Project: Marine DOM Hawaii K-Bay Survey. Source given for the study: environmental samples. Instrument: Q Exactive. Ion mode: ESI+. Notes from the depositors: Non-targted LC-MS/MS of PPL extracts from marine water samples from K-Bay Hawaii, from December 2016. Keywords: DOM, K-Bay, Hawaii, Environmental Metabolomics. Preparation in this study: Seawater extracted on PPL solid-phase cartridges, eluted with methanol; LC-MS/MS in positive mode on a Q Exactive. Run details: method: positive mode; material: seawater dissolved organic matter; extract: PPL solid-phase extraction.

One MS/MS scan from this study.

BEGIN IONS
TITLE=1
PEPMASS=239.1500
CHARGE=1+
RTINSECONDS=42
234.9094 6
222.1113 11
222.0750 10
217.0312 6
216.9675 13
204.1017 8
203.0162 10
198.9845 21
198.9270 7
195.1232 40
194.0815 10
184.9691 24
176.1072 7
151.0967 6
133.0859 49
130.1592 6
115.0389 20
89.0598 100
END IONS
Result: [M+H]+ of C10H22O6, probably pentaethylene glycol, OCCOCCOCCOCCOCCO. Likely class: Organooxygen compounds. This scan alone may not settle the call. (p = 0.79).
Annotated peaks: 89.0598 = C4H9O2+; 115.0389 = C5H7O3+; 133.0859 = C6H13O3+; 151.0967 = C6H15O4+ (C4H8O2 lost); 195.1232 = C8H19O5+ (C2H4O lost)
Candidates for C10H22O6 [M+H]+, with the chance of each: pentaethylene glycol, OCCOCCOCCOCCOCCO (0.79); other (0.21)
